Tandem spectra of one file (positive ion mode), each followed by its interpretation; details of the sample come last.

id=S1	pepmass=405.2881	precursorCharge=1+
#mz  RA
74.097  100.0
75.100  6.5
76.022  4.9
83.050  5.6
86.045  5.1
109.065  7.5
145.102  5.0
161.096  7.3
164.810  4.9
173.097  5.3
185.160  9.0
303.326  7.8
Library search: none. No formula scored well. Small ions: 109.065 C7H9O+, 83.050 C5H7O+, 74.097 C4H12N+. Eluted at 6.4 min.

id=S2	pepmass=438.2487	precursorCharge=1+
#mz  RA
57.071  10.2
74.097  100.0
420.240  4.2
Tentative composition C23H36NO7+. Eluted at 6.9 min.

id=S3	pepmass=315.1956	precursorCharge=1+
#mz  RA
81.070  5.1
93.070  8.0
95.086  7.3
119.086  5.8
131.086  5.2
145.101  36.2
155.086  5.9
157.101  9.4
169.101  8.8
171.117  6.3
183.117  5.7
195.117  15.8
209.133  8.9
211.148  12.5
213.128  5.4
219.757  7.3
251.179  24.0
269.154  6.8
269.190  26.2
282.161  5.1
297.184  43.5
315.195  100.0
Composition C20H27O3+; not identified further. Likely class: Prenol lipids. Eluted at 6.9 min.
Possible structures (probability): CC(C)(O)c1ccc2c(c1)C(O)CC1C(C)(C(=O)O)CCCC21C as [M+H-H2O]+: 0.27 | 15-Hydroxy-6-en-dehydroabietic acid, CC(C)(O)c1ccc2c(c1)C=CC1C(C)(C(=O)O)CCCC21C as [M+H]+: 0.04 | CC(C)(O)c1ccc2c(c1)CCC1C(C)(C(=O)O)CCC(O)C21C as [M+H-H2O]+: 0.03 | something else: 0.66

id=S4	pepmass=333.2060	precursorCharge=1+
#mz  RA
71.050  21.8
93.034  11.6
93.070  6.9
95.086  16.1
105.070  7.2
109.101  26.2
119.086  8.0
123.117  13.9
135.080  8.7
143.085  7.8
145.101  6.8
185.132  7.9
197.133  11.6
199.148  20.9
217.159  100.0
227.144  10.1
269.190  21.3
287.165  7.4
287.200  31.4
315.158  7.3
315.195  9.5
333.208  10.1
C20H29O4+; most likely C20H28O4 as [M+H]+. No structure assigned. Eluted at 7.1 min.

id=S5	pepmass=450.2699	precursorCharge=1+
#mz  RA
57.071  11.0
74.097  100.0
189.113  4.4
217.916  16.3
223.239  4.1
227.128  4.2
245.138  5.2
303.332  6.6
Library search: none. Ranked ion formulas (unconfirmed): C21H40NO9+ 0.45. Small ions: 74.097 C4H12N+. Eluted at 7.3 min.

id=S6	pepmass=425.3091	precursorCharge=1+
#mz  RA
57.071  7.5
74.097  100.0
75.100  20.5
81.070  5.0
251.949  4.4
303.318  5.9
Composition C24H42NO5+; not identified further. The selected precursor is its M+1 isotope peak. Eluted at 7.5 min.

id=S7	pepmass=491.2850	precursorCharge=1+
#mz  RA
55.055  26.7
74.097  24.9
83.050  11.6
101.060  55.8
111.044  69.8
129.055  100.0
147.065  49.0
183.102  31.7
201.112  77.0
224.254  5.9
[M+H]+ of C24H42O10, probably O=C(CCCCC(=O)OCCCCOC(=O)CCCCC(=O)OCCCCO)OCCCCO. Likely class: Carboxylic acids and derivatives. Eluted at 7.5 min.
Possible structures for C24H42O10 [M+H]+ (probability): O=C(CCCCC(=O)OCCCCOC(=O)CCCCC(=O)OCCCCO)OCCCCO: 0.71 | something else: 0.29

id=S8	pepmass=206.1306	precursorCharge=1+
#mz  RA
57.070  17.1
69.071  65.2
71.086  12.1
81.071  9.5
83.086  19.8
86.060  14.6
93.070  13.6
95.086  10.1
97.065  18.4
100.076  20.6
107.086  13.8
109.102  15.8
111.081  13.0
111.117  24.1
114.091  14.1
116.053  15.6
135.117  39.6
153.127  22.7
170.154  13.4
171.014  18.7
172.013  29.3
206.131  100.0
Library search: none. No formula scored well. Losses from the precursor: HCl to 170.154. Small ions: 135.117 C10H15+, 111.117 C8H15+, 100.076 C5H10NO+, 83.086 C6H11+, 69.071 C5H9+. Eluted at 7.9 min.

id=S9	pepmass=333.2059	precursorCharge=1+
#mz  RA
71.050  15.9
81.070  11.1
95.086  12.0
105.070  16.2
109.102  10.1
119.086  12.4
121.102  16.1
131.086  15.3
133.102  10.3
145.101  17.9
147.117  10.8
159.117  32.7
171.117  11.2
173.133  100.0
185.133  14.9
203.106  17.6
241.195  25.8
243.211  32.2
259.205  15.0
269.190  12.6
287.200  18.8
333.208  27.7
C20H29O4+; most likely C20H28O4 as [M+H]+. No structure assigned. Eluted at 8.1 min.

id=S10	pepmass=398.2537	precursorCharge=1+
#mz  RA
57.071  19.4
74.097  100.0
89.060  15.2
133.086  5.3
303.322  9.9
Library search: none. Ranked ion formulas (unconfirmed): C21H36NO6+ 0.62. Small ions: 89.060 C4H9O2+, 74.097 C4H12N+. Often a marker: 89.060 (polyethylene glycol unit); isomers are possible. Eluted at 8.1 min.

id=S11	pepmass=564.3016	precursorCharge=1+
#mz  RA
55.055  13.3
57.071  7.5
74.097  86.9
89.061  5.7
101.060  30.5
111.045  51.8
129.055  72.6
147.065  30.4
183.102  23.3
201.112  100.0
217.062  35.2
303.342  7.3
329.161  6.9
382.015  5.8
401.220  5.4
Tentative composition C26H46NO12+. Eluted at 8.2 min.

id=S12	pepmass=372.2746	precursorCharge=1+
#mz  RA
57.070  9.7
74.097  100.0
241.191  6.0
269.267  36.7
Tentative composition C20H38NO5+. Eluted at 9.0 min.

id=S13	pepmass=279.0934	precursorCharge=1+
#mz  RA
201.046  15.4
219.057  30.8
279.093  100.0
Composition C18H16OP+; not identified further. Eluted at 9.2 min.

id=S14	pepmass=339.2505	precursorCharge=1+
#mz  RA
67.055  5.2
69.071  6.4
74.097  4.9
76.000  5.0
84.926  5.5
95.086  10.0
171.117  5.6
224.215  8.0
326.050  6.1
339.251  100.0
Tentatively 9,10-Dihydroxystearic acid, CCCCCCCCC(O)C(O)CCCCCCCC(=O)O or a related isomer (C18H36O4, [M+Na]+). Eluted at 9.6 min.

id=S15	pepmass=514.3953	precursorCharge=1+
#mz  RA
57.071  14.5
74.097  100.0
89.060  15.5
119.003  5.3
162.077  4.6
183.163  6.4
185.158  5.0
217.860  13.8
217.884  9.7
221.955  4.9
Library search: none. No formula scored well. Small ions: 89.060 C4H9O2+, 74.097 C4H12N+. Often a marker: 89.060 (polyethylene glycol unit); isomers are possible. Eluted at 9.6 min.

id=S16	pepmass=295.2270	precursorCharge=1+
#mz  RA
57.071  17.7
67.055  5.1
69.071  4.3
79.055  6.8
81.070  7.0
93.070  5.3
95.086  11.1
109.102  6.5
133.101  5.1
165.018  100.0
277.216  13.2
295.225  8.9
Composition C18H31O3+; not identified further. Much of the strong signal is not assigned to this ion. Eluted at 9.6 min.

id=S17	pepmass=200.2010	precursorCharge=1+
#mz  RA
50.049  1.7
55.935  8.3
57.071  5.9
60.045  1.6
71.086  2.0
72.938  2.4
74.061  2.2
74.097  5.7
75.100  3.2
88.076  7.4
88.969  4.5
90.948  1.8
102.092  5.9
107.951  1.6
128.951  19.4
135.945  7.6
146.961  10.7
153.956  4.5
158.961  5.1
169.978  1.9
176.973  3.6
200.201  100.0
Composition C12H26NO+; not identified further. Eluted at 9.8 min.

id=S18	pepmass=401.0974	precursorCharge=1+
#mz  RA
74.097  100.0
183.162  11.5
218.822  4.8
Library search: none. Ranked ion formulas (unconfirmed): C19H22BrN4O+ 0.12. Small ions: 74.097 C4H12N+. Eluted at 9.8 min.

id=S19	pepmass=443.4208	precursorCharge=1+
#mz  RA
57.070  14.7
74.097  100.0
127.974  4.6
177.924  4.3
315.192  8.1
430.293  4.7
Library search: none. Ranked ion formulas (unconfirmed): C26H55N2O3+ 0.52. If right, neutral C26H54N2O3, [M+H]+. Small ions: 74.097 C4H12N+, 57.070 C4H9+. Eluted at 10.1 min.

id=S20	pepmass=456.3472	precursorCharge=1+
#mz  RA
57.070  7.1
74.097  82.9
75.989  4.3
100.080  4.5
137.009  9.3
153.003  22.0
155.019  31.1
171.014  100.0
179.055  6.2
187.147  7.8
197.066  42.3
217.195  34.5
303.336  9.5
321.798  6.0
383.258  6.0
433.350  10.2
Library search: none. No formula scored well. Small ions: 74.097 C4H12N+, 57.070 C4H9+. Eluted at 10.6 min.

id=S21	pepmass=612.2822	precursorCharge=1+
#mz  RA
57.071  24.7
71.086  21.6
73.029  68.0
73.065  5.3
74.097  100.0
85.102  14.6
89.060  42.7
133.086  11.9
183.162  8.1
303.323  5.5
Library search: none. No formula scored well. Small ions: 89.060 C4H9O2+, 74.097 C4H12N+, 73.065 C4H9O+, 73.029 C3H5O2+, 71.086 C5H11+. Often a marker: 89.060 (polyethylene glycol unit); isomers are possible. Eluted at 11.0 min.

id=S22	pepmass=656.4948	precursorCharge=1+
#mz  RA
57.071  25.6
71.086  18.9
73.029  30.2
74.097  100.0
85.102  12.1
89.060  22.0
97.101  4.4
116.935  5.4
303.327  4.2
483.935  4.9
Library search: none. Ranked ion formulas (unconfirmed): C33H70NO11+ 0.47. Small ions: 89.060 C4H9O2+, 85.102 C6H13+, 74.097 C4H12N+, 73.029 C3H5O2+. Often a marker: 89.060 (polyethylene glycol unit); isomers are possible. Eluted at 11.0 min.

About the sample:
Source given for the study: environmental samples
Mass spectrometer: Q Exactive HF
Preparation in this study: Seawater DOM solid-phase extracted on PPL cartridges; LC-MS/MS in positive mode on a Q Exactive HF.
Extract: PPL solid-phase extraction
Material: seawater dissolved organic matter
Method: LC-MS/MS positive mode, Q Exactive HF
Setting: incubation experiment E1
Dataset: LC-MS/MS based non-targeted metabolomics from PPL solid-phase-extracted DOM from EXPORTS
